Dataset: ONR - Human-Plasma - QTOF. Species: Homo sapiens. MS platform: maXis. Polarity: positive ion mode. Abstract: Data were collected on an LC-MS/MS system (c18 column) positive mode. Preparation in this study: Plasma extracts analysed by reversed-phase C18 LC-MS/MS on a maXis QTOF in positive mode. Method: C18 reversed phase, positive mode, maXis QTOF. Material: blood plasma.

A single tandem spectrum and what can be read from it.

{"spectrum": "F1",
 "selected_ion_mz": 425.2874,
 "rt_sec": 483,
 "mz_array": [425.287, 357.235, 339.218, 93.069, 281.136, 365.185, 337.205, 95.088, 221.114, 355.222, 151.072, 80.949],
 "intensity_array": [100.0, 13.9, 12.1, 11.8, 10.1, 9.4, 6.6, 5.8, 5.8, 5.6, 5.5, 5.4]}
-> Best ion formula, uncertain: C22H42NaO6+. A better scan would help confirm this.
